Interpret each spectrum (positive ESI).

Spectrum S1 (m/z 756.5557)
86.0600 ... 4
184.1091 ... 100 <C6H19NO3P+>
185.0890 ... 27
186.0871 ... 11
570.6000 ... 5
Assignment: Likely formula C42H78NO8P ([M+H]+, ion C42H79NO8P+). This scan alone may not settle the call. Retention time: 1886 s.

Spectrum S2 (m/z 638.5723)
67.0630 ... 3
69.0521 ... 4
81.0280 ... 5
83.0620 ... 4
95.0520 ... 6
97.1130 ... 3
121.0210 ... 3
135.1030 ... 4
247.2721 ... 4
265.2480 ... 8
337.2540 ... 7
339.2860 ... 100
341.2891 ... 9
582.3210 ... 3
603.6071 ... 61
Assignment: Tentative composition C39H76NO5+. Retention time: 1888 s.

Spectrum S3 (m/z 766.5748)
86.1031 ... 6
109.1050 ... 3
184.0161 ... 100 <C7H7NO3P+>
252.2510 ... 2
264.2541 ... 30
282.2500 ... 3
467.3600 ... 8
493.4450 ... 15
577.5810 ... 8
586.6041 ... 2
588.7300 ... 2
625.5030 ... 2
707.5980 ... 2
Assignment: Tentatively the lipid PC 36:3 (C44H82NO8P, [M+H-H2O]+). This scan alone may not settle the call. Retention time: 1885 s.

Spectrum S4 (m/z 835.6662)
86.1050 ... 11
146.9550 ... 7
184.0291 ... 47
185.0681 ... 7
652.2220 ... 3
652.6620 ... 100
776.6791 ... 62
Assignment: Likely formula C47H93N2O6P ([M+Na]+, ion C47H93N2NaO6P+). This scan alone may not settle the call. Retention time: 1888 s.

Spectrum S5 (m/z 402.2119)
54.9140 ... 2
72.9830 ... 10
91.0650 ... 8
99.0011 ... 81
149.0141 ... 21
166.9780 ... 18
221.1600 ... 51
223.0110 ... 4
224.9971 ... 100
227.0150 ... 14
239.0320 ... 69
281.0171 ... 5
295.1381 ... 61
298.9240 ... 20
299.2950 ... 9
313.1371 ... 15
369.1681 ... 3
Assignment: Reads as siloxane background ion. This scan alone may not settle the call. Retention time: 1887 s.

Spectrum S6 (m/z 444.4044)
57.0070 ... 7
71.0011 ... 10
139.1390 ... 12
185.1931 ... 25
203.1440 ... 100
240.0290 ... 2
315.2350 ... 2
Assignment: Tentative composition C26H54NO4+. Retention time: 1887 s.

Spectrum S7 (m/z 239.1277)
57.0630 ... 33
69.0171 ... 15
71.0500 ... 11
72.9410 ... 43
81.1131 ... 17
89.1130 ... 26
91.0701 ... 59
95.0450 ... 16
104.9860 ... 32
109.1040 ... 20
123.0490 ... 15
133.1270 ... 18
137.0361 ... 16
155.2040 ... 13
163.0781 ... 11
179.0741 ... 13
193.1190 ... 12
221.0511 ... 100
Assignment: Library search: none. No formula scored well. Retention time: 1885 s.

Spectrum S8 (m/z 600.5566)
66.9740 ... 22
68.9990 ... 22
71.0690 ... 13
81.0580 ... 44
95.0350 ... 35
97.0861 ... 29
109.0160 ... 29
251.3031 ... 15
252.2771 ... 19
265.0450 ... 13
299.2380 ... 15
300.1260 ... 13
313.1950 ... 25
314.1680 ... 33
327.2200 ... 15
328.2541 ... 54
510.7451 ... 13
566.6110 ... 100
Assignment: Tentative composition C36H74NO5+. Much of the strong signal is not assigned to this ion. Retention time: 1886 s.

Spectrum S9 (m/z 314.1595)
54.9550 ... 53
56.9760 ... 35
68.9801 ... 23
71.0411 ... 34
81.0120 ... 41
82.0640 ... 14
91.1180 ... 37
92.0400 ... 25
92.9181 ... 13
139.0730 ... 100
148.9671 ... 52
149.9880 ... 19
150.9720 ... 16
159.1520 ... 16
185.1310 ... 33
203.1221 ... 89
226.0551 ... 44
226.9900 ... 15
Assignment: Tentative composition C15H24NO6+. This scan alone may not settle the call. Much of the strong signal is not assigned to this ion. Retention time: 1886 s.

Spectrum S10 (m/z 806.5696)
146.9111 ... 5
184.0491 ... 100
601.5831 ... 3
623.5720 ... 13 <C43H75O2+ (loss of C3H6NO6P)>
747.5330 ... 6 <C44H76O7P+ (loss of C2H5NO)>
Assignment: Tentative composition C46H81NO8P+. This scan alone may not settle the call. Retention time: 1888 s.

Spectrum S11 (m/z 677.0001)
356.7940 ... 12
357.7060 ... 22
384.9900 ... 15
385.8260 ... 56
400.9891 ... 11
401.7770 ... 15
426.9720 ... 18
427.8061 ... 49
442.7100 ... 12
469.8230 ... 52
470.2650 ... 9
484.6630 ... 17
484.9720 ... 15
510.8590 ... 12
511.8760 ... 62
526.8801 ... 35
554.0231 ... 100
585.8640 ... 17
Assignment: Reads as inorganic or metal-containing ion. Retention time: 1886 s.

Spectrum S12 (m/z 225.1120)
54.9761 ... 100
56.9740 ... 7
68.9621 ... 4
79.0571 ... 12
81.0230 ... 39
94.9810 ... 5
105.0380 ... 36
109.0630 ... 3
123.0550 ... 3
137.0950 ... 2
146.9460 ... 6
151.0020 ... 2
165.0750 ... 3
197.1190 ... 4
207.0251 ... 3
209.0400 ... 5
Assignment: Ion formula C12H17O4+; adduct and structure open. This scan alone may not settle the call. Retention time: 1888 s.

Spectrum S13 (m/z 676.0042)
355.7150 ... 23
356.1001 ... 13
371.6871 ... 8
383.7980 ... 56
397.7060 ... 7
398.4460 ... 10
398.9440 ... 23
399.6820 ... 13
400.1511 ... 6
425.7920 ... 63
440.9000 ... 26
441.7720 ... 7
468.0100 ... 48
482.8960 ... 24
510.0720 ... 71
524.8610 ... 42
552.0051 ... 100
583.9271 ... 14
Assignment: Reads as inorganic or metal-containing ion. Retention time: 1886 s.

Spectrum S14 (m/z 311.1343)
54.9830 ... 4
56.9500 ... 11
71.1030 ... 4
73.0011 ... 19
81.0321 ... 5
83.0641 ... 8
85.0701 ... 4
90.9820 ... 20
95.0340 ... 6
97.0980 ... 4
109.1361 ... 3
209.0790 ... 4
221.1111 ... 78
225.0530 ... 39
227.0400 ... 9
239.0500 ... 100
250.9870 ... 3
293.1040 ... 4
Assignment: Reads as siloxane background ion. This scan alone may not settle the call. Retention time: 1886 s.

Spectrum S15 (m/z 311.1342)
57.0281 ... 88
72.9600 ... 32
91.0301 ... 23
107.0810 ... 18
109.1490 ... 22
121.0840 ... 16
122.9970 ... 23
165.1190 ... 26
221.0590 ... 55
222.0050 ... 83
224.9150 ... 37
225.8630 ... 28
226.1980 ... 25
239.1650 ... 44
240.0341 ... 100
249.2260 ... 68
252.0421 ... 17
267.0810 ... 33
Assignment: Reads as siloxane background ion. This scan alone may not settle the call. Retention time: 1888 s.

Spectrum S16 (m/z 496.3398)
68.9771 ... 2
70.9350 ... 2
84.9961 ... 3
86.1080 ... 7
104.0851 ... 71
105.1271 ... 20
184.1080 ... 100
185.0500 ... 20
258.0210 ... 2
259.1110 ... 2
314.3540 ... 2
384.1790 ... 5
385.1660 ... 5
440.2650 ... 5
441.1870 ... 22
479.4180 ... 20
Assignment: Tentative composition C24H51NO7P+. Much of the strong signal is not assigned to this ion. Retention time: 1886 s.

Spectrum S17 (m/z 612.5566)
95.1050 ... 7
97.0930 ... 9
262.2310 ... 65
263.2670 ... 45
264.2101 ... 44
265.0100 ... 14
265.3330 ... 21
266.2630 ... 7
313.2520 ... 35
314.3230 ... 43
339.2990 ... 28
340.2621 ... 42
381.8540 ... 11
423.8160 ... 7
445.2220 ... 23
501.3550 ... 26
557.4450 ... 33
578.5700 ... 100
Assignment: Tentative composition C37H74NO5+. Much of the strong signal is not assigned to this ion. Retention time: 1886 s.

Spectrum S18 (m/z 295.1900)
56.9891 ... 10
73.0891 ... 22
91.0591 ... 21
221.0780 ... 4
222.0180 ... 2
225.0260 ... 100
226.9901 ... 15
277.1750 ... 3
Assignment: Tentative composition C17H27O4+. Another ion of the same compound would help confirm this. Much of the strong signal is not assigned to this ion. Retention time: 1887 s.

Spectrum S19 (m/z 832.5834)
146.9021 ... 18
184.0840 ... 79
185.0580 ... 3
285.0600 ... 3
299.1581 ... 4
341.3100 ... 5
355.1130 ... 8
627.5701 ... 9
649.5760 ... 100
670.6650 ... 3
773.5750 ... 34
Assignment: Tentative composition C46H84NNaO8P+. Another ion of the same compound would help confirm this. Retention time: 1885 s.

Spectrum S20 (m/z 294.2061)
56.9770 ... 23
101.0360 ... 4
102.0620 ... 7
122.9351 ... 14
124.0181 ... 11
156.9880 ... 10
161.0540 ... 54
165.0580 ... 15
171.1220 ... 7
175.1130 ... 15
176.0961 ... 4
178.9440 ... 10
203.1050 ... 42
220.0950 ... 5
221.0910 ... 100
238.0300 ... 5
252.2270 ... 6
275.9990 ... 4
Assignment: Tentative composition C17H28NO3+. Another ion of the same compound would help confirm this. Much of the strong signal is not assigned to this ion. Retention time: 1887 s.

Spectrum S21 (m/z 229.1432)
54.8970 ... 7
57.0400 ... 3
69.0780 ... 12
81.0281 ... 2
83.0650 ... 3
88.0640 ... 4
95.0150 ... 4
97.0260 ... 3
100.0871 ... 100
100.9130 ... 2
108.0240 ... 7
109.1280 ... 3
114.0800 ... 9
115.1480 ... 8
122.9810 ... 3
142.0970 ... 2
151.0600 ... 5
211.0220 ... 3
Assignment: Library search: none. No formula scored well. Retention time: 1887 s.

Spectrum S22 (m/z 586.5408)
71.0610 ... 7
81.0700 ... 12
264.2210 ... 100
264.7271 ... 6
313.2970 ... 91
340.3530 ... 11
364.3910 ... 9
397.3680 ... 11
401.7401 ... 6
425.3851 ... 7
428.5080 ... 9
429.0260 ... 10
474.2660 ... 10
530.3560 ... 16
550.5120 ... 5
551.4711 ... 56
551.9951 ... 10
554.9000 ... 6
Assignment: Tentative composition C35H72NO5+. Retention time: 1886 s.

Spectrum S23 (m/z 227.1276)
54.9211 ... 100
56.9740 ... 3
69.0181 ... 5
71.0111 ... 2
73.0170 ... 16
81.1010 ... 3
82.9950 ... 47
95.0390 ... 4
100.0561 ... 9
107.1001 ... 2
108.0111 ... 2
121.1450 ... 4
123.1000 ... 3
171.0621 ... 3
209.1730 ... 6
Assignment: Ion formula C12H19O4+; adduct and structure open. This scan alone may not settle the call. Much of the strong signal is not assigned to this ion. Retention time: 1885 s.

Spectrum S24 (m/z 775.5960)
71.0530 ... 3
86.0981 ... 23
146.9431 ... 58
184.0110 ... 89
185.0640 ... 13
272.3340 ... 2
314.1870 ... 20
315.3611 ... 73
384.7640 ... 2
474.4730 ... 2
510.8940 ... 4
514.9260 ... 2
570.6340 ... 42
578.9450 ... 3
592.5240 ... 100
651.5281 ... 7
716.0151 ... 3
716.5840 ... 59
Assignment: Tentative composition C42H84N2O8P+. Retention time: 1887 s.

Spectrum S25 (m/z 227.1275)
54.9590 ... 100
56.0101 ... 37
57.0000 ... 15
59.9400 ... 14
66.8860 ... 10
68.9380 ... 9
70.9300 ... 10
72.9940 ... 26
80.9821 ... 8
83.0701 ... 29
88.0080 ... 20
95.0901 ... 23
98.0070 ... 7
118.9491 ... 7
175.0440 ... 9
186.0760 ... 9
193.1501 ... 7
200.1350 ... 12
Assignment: Tentative composition C12H19O4+. This scan alone may not settle the call. Much of the strong signal is not assigned to this ion. Retention time: 1887 s.

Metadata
Source: Homo sapiens
MS platform: Orbitrap Eclipse
Material: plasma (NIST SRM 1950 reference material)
Method: MS/MS in quadrupole linear ion trap
Project: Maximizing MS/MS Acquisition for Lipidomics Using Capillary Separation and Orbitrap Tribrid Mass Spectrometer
